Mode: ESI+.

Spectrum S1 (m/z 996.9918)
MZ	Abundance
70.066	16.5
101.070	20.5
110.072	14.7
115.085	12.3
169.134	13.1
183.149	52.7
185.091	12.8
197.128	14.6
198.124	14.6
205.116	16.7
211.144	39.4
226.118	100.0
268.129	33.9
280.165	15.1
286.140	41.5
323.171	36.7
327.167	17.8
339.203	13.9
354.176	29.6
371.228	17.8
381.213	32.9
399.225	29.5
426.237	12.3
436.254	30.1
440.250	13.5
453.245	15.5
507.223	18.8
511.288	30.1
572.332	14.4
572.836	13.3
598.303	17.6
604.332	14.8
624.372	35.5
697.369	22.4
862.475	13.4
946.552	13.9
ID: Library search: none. Formula: undetermined. By mass alone: 115.085 C5H11N2O+, 101.070 C4H9N2O+, 70.066 C4H8N+. Commonly read as 70.066 (proline immonium), though other structures fit. Retention time: 313 s.

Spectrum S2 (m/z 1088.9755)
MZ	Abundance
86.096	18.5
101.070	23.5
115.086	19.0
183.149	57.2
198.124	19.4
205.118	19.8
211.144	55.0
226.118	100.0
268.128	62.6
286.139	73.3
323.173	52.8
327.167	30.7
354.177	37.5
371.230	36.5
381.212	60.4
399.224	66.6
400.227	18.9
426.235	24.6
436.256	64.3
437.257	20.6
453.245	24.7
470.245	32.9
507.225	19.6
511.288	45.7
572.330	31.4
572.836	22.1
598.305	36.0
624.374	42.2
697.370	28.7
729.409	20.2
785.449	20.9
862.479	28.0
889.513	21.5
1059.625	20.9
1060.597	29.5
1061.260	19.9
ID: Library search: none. Formula: undetermined. By mass alone: 115.086 C5H11N2O+, 101.070 C4H9N2O+, 86.096 C5H12N+. Commonly read as 86.096 (leucine or isoleucine immonium), though other structures fit. Retention time: 319 s.

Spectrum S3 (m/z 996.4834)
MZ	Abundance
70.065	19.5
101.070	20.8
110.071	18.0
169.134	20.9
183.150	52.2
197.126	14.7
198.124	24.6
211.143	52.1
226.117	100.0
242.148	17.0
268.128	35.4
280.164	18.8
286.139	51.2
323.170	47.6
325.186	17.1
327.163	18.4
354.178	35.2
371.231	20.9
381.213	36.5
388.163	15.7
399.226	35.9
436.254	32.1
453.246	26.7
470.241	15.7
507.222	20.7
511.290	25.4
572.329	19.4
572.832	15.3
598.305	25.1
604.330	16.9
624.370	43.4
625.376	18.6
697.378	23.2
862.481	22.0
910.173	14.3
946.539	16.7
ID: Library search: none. Formula: undetermined. By mass alone: 101.070 C4H9N2O+, 70.065 C4H8N+. Commonly read as 70.065 (proline immonium), though other structures fit. Retention time: 314 s.

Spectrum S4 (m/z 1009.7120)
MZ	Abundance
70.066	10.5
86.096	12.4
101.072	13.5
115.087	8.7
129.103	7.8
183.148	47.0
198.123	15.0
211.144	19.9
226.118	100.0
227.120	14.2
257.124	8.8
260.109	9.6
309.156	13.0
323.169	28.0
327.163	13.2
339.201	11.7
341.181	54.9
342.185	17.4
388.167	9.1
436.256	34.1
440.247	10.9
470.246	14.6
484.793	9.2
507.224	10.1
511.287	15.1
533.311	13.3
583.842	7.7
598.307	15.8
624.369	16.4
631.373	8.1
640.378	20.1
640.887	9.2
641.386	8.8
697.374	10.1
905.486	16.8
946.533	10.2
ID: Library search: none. Formula: undetermined. By mass alone: 86.096 C5H12N+. Retention time: 308 s.

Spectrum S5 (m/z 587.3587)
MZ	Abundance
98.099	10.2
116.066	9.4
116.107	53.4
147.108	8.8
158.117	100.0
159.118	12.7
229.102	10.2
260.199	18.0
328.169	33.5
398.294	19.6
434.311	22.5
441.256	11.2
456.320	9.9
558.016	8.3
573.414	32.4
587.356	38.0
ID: Likely formula C27H50N6O6S ([M+H]+, ion C27H51N6O6S+). This scan alone may not settle the call. Confidence 0.90. Retention time: 167 s.
Fragment ions: m/z 116.107 C6H14NO+ | m/z 158.117 C8H16NO2+ | m/z 260.199 C17H26NO+ | m/z 328.169 C15H26N3O3S+ | m/z 587.356 C27H51N6O6S+ (precursor)
Possible structures for C27H50N6O6S [M+H]+ (probability): 11% CSCCC(N)C(=O)N1CCCC1C(=O)NC(C(=O)NC(CC(C)C)C(=O)NC(CCCCN)C(=O)O)C(C)C (in silico) | 5% CCC(C)C(NC(=O)C(NC(=O)C1CCCN1C(=O)C(N)CCSC)C(C)C)C(=O)NC(CCCCN)C(=O)O (in silico) | 5% CSCCC(NC(=O)C1CCCN1C(=O)C(N)C(C)C)C(=O)NC(CC(C)C)C(=O)NC(CCCCN)C(=O)O | 79% other

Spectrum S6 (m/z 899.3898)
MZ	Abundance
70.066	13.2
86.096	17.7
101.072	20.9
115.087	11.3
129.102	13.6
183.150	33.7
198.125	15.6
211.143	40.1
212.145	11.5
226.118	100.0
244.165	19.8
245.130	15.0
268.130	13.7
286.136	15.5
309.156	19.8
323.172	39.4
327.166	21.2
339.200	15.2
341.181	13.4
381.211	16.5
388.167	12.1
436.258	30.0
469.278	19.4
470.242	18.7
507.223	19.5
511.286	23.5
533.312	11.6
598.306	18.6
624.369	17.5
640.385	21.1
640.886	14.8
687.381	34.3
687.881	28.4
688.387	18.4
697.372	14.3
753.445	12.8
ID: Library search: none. Formula: undetermined. By mass alone: 129.102 C6H13N2O+, 101.072 C4H9N2O+, 86.096 C5H12N+, 70.066 C4H8N+. Commonly read as 86.096 (leucine or isoleucine immonium), though other structures fit. Retention time: 304 s.

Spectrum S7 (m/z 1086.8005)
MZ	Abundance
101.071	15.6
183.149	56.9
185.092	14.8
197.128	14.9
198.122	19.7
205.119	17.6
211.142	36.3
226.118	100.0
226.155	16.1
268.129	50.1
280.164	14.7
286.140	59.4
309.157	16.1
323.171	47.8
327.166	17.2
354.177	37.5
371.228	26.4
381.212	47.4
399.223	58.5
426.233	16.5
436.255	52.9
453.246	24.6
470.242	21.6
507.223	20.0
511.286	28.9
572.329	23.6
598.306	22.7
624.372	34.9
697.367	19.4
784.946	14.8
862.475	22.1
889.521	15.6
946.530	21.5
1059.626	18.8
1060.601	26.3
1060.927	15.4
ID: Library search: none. Formula: undetermined. By mass alone: 101.071 C4H9N2O+. Retention time: 314 s.

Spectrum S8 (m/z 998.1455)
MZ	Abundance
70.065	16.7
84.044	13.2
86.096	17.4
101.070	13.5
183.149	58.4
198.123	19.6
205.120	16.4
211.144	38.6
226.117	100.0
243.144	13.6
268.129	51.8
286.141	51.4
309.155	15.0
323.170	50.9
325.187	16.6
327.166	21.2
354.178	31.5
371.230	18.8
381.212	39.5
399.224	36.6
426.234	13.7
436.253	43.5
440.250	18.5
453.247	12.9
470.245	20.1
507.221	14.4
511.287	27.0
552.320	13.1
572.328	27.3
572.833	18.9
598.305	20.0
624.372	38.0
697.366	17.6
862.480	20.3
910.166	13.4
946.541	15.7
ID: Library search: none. Formula: undetermined. By mass alone: 101.070 C4H9N2O+, 86.096 C5H12N+, 84.044 C4H6NO+, 70.065 C4H8N+. Commonly read as 86.096 (leucine or isoleucine immonium), 70.065 (proline immonium), though other structures fit. Retention time: 315 s.

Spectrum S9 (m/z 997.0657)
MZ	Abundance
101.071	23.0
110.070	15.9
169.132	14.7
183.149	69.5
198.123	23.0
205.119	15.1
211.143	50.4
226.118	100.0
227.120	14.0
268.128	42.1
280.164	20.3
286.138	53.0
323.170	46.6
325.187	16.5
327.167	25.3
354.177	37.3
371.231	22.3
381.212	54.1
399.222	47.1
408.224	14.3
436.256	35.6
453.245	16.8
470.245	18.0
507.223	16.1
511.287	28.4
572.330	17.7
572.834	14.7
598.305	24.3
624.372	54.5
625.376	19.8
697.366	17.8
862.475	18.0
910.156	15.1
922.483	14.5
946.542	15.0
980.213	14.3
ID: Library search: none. Formula: undetermined. By mass alone: 110.070 C5H8N3+, 101.071 C4H9N2O+. Commonly read as 110.070 (histidine immonium), though other structures fit. Retention time: 316 s.

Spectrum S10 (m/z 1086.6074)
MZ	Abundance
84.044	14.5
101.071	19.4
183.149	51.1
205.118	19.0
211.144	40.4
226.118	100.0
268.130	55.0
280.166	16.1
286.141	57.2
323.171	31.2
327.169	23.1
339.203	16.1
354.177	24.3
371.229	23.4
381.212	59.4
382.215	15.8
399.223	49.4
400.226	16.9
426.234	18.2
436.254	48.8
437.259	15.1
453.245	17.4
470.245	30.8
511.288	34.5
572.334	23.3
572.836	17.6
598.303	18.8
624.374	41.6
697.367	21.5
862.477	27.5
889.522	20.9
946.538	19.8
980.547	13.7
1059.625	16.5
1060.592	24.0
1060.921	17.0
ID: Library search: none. Formula: undetermined. By mass alone: 101.071 C4H9N2O+, 84.044 C4H6NO+. Retention time: 321 s.

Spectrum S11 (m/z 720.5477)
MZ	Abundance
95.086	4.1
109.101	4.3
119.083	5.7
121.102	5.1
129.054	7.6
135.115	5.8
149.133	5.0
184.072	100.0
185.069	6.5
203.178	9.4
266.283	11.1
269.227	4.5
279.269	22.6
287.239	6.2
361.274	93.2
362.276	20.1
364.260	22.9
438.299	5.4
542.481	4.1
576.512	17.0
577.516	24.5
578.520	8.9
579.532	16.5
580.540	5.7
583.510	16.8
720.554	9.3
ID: Tentative composition C39H79NO8P+. Confidence 0.87. Retention time: 552 s.
Fragment ions: m/z 95.086 C7H11+ | m/z 109.101 C8H13+ | m/z 129.054 C6H9O3+ | m/z 149.133 C11H17+ | m/z 184.072 C5H15NO4P+ | m/z 203.178 C15H23+ | m/z 266.283 C18H36N+ | m/z 269.227 C20H29+ | m/z 361.274 C23H37O3+ | m/z 438.299 C21H45NO6P+ | m/z 576.512 C33H71NO4P+ | m/z 577.516 C37H69O4+ | m/z 579.532 C37H71O4+ | m/z 720.554 C39H79NO8P+ (precursor)

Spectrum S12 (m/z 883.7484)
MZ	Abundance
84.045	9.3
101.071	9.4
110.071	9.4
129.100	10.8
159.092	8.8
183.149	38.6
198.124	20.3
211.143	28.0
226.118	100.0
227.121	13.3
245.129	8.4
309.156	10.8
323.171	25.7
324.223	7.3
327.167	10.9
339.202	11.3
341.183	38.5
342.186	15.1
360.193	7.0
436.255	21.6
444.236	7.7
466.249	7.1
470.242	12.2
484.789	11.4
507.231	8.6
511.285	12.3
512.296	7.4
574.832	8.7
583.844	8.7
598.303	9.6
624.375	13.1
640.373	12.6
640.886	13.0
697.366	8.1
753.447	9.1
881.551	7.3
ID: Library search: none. Formula: undetermined. By mass alone: 101.071 C4H9N2O+, 84.045 C4H6NO+. Retention time: 308 s.

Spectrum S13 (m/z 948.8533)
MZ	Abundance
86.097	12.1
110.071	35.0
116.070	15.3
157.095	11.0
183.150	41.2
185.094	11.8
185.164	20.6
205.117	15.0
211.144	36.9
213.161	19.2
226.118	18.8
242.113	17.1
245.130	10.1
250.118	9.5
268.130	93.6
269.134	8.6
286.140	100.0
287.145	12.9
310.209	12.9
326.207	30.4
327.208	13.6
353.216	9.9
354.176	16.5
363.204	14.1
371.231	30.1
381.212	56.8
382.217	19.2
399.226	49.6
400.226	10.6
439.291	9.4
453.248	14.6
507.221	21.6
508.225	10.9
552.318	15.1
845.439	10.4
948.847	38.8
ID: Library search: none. Formula: undetermined. By mass alone: 116.070 C5H10NO2+. Retention time: 284 s.

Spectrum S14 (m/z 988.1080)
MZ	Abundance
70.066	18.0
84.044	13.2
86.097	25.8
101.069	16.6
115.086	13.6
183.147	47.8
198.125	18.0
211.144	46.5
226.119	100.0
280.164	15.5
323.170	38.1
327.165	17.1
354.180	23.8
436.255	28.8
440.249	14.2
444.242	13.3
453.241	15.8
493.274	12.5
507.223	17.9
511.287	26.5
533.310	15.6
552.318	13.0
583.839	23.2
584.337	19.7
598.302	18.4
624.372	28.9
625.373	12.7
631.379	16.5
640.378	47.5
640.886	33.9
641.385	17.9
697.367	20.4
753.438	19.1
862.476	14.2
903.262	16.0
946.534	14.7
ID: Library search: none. Formula: undetermined. By mass alone: 115.086 C5H11N2O+, 86.097 C5H12N+, 84.044 C4H6NO+, 70.066 C4H8N+. Commonly read as 86.097 (leucine or isoleucine immonium), 70.066 (proline immonium), though other structures fit. Retention time: 311 s.

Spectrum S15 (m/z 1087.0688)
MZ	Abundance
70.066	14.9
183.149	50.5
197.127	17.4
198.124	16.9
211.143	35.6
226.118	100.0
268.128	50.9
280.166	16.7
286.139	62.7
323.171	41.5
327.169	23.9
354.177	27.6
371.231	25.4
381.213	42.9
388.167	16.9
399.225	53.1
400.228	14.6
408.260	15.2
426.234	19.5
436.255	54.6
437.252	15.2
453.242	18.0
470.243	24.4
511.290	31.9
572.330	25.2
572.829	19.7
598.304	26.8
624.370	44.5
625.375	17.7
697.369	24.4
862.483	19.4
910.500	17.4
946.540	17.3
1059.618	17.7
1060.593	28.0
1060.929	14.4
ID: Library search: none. Formula: undetermined. By mass alone: 70.066 C4H8N+. Retention time: 314 s.

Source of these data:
Source: Homo sapiens
Acquired on: maXis
Preparation in this study: Milk extracted with ethanol; C18 reversed-phase UPLC on a Bruker maXis Impact, positive mode LC-MS/MS.
Study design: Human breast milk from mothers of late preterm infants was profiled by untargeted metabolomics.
Sample: material: breast milk; extract: ethanol; clinical group: healthy; method: C18 RP-UPLC, positive mode, Bruker maXis Impact
Keywords: SEED, untargeted metabolomics, human breast milk
